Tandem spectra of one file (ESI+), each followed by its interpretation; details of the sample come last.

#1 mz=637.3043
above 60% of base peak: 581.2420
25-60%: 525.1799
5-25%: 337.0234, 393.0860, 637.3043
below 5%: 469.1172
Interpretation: Tentative formulas, best first: C29H49O15+, score 0.69. If right, neutral C29H48O15, [M+H]+. Assuming C29H49O15+: assigned ions: 581.2420 C25H41O15+, 525.1799 C21H33O15+, 469.1172 C17H25O15+, 393.0860 C11H21O15+, 337.0234 C7H13O15+. Precursor loses C4H8 to 581.2420. RT = 523 s

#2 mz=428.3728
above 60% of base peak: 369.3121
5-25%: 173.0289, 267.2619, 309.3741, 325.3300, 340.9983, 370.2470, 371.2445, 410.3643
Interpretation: Tentative composition C25H50NO4+. Some main peaks are unassigned, so the spectrum may be mixed. RT = 534 s

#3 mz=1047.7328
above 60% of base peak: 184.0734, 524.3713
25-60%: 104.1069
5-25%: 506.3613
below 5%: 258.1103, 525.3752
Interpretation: The ion is C52H109N2O14P2+. Class: Glycerophospholipids. Confidence 0.99. RT = 551 s.
Annotated peaks: m/z 184.0734 C5H15NO4P+ | m/z 104.1069 C5H14NO+

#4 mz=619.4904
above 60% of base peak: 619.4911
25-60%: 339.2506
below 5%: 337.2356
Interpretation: Tentative composition C36H68NaO6+. A better scan would help confirm this. Confidence 0.85. RT = 542 s.
Annotated peaks: m/z 619.4911 C36H68NaO6+ precursor | m/z 339.2506 C18H36NaO4+

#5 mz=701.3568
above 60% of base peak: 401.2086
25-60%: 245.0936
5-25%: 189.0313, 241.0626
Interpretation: Tentative composition C35H59O10P2+. Confidence 0.75. RT = 515 s.
Annotated peaks: m/z 401.2086 C20H34O6P+ | m/z 245.0936 C11H18O4P+ | m/z 241.0626 C11H14O4P+ | m/z 189.0313 C7H10O4P+

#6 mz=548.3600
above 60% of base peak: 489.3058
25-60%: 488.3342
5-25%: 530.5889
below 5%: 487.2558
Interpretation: Tentative composition C26H54NNaO7P+. What was isolated is the M+2 isotope of that ion. RT = 558 s

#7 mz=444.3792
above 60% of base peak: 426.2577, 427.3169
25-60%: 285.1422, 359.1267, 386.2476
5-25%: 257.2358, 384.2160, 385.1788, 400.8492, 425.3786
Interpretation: Likely siloxane background ion. A better scan would help confirm this. Confidence 0.93. RT = 589 s

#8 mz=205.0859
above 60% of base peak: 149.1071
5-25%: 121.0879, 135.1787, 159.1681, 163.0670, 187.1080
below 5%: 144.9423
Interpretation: Tentative composition C12H13O3+. A better scan would help confirm this. Some main peaks are unassigned, so the spectrum may be mixed. RT = 655 s

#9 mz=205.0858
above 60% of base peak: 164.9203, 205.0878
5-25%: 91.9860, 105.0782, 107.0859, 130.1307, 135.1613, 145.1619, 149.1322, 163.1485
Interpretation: Tentative composition C12H13O3+. A better scan would help confirm this. RT = 569 s

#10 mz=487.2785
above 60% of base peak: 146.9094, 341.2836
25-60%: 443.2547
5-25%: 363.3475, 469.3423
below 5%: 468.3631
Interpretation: Tentative composition C23H45NaO7P+. A better scan would help confirm this. RT = 554 s

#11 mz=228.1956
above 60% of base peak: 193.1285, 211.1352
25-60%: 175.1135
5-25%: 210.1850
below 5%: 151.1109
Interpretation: The ion is C13H26NO2+. A better scan would help confirm this. Some main peaks are unassigned, so the spectrum may be mixed. RT = 623 s

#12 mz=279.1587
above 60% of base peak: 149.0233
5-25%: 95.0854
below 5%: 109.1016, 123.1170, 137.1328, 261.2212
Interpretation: Tentatively Dibutyl phthalate, CCCCOC(=O)c1ccccc1C(=O)OCCCC or a related isomer (C16H22O4, [M+H]+). Class: Benzene and substituted derivatives. Confidence 0.51. RT = 563 s.
Candidates for C16H22O4 [M+H]+, with the chance of each: Dibutyl phthalate, CCCCOC(=O)c1ccccc1C(=O)OCCCC 51% | Diisobutyl phthalate, CC(C)COC(=O)c1ccccc1C(=O)OCC(C)C 7% | MEHP, CCCCC(CC)COC(=O)c1ccccc1C(=O)O 5% | none of these 37%
Annotated peaks: m/z 149.0233 C8H5O3+ (loss of C8H18O) | m/z 123.1170 C9H15+ (loss of C7H8O4) | m/z 109.1016 C8H13+ (loss of C8H10O4) | m/z 95.0854 C7H11+ (loss of C9H12O4)

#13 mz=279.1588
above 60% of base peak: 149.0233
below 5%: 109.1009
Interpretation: C16H23O4+; most likely C16H22O4 as [M+H]+. No structure assigned. Class: Benzene and substituted derivatives. Confidence 0.95. RT = 600 s.
Candidates for C16H22O4 [M+H]+, with the chance of each: Dibutyl phthalate, CCCCOC(=O)c1ccccc1C(=O)OCCCC 30% | Diisobutyl phthalate, CC(C)COC(=O)c1ccccc1C(=O)OCC(C)C 11% | MEHP, CCCCC(CC)COC(=O)c1ccccc1C(=O)O 8% | Octyl hydrogen phthalate, CCCCCCCCOC(=O)c1ccccc1C(=O)O 5% | none of these 46%
Annotated peaks: m/z 149.0233 C8H5O3+ (loss of C8H18O)

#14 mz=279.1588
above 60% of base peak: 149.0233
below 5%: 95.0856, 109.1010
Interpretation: Tentatively Dibutyl phthalate, CCCCOC(=O)c1ccccc1C(=O)OCCCC or a related isomer (C16H22O4, [M+H]+). Class: Benzene and substituted derivatives. Confidence 0.51. RT = 668 s.
Candidates for C16H22O4 [M+H]+, with the chance of each: Dibutyl phthalate, CCCCOC(=O)c1ccccc1C(=O)OCCCC 51% | Diisobutyl phthalate, CC(C)COC(=O)c1ccccc1C(=O)OCC(C)C 7% | MEHP, CCCCC(CC)COC(=O)c1ccccc1C(=O)O 5% | none of these 37%
Annotated peaks: m/z 149.0233 C8H5O3+ (loss of C8H18O)

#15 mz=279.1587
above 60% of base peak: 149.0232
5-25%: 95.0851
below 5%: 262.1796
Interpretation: Tentatively Dibutyl phthalate, CCCCOC(=O)c1ccccc1C(=O)OCCCC or a related isomer (C16H22O4, [M+H]+). Class: Benzene and substituted derivatives. Confidence 0.52. RT = 622 s.
Candidates for C16H22O4 [M+H]+, with the chance of each: Dibutyl phthalate, CCCCOC(=O)c1ccccc1C(=O)OCCCC 52% | Diisobutyl phthalate, CC(C)COC(=O)c1ccccc1C(=O)OCC(C)C 7% | MEHP, CCCCC(CC)COC(=O)c1ccccc1C(=O)O 5% | none of these 36%
Annotated peaks: m/z 149.0232 C8H5O3+ (loss of C8H18O) | m/z 95.0851 C7H11+ (loss of C9H12O4)

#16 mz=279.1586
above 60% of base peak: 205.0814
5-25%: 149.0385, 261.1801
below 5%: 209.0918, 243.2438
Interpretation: The ion is C16H23O4+. A better scan would help confirm this. Some main peaks are unassigned, so the spectrum may be mixed. RT = 515 s

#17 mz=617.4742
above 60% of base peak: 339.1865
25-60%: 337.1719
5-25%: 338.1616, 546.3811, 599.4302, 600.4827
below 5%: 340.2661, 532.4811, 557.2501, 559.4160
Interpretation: Tentative composition C36H66NaO6+. A better scan would help confirm this. RT = 527 s

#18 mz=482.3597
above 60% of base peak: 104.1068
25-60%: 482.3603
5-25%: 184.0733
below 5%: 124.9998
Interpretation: Probably LPC O-16:0, C24H52NO6P, as [M+H]+. Confidence 0.84. RT = 497 s.
Annotated peaks: m/z 482.3603 C24H53NO6P+ precursor | m/z 184.0733 C5H15NO4P+ | m/z 124.9998 C2H6O4P+ | m/z 104.1068 C5H14NO+

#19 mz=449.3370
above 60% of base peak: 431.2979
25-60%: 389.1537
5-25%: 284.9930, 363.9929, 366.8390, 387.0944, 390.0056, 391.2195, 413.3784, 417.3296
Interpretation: Tentative composition C26H45N2O4+. A better scan would help confirm this. Some main peaks are unassigned, so the spectrum may be mixed. RT = 678 s

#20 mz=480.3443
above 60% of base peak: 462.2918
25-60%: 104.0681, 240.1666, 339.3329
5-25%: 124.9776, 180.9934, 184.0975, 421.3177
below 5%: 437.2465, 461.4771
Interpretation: Tentative composition C24H51NO6P+. A better scan would help confirm this. RT = 492 s

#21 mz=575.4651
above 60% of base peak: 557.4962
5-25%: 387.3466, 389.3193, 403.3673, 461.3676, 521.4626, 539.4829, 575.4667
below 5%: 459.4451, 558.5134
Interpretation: The ion is C36H63O5+. A better scan would help confirm this. Some main peaks are unassigned, so the spectrum may be mixed. RT = 526 s

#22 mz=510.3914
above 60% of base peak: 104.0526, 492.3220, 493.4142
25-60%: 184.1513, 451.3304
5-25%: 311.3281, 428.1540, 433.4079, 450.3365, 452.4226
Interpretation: Tentative composition C26H57NO6P+. A better scan would help confirm this. Some main peaks are unassigned, so the spectrum may be mixed. RT = 606 s

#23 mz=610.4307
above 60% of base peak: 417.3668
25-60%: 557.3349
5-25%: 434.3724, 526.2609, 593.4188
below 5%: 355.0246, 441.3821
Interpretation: Tentative composition C34H60NO8+. A better scan would help confirm this. RT = 574 s

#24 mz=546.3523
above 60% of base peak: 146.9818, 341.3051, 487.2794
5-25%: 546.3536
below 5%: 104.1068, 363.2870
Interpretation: Probably LPC 18:0, C26H54NO7P, as [M+Na]+. Confidence 0.74. RT = 528 s.
Annotated peaks: m/z 546.3536 C26H54NNaO7P+ precursor | m/z 487.2794 C23H45NaO7P+ (loss of C3H9N) | m/z 341.3051 C21H41O3+ | m/z 146.9818 C2H5NaO4P+

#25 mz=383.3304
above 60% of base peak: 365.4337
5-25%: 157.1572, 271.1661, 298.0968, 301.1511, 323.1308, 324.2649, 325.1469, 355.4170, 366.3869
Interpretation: Tentative composition C27H43O+. A better scan would help confirm this. Some main peaks are unassigned, so the spectrum may be mixed. RT = 614 s

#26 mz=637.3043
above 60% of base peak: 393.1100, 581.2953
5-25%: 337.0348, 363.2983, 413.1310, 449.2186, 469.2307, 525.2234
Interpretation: Tentative composition C33H51O8P2+. A better scan would help confirm this. RT = 583 s

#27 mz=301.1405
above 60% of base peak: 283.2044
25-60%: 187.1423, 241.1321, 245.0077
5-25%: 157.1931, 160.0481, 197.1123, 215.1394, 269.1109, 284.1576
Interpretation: The ion is C16H22NaO4+. Another ion of the same compound would help confirm this. Some main peaks are unassigned, so the spectrum may be mixed. RT = 575 s

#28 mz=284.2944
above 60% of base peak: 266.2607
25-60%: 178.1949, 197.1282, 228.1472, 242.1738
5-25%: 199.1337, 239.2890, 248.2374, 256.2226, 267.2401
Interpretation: The ion is C18H38NO+. RT = 629 s

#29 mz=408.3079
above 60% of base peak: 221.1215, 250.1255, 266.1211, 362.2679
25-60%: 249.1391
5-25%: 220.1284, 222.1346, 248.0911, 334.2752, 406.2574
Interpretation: Tentative composition C24H42NO4+. A better scan would help confirm this. Some main peaks are unassigned, so the spectrum may be mixed. RT = 594 s

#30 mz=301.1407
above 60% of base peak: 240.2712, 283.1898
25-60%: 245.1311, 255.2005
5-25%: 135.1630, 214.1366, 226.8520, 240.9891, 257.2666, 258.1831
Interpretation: Tentative composition C16H22NaO4+. A better scan would help confirm this. Some main peaks are unassigned, so the spectrum may be mixed. RT = 659 s

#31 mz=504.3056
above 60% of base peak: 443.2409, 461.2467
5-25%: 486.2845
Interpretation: Tentative composition C23H48NNaO7P+. A better scan would help confirm this. RT = 568 s

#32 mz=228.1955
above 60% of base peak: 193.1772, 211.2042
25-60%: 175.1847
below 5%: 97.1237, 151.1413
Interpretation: The ion is C13H26NO2+. A better scan would help confirm this. Some main peaks are unassigned, so the spectrum may be mixed. RT = 592 s

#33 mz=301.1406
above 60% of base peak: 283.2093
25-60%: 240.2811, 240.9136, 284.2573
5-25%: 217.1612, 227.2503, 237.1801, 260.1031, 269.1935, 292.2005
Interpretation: Tentative composition C16H22NaO4+. A better scan would help confirm this. Some main peaks are unassigned, so the spectrum may be mixed. RT = 615 s

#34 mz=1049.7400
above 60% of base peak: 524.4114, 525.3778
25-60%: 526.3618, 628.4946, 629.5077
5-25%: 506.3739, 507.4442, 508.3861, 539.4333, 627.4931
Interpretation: The ion is C52H109N2O14P2+. What was isolated is the M+2 isotope of that ion. RT = 554 s

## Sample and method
Organism: Homo sapiens
Instrument: LTQ Velos ETD
Study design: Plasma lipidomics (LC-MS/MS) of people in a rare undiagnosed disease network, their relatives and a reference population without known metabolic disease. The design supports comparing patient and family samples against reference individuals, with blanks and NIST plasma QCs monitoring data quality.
Method: LC-MS/MS lipidomics positive mode
Material: blood plasma
Clinical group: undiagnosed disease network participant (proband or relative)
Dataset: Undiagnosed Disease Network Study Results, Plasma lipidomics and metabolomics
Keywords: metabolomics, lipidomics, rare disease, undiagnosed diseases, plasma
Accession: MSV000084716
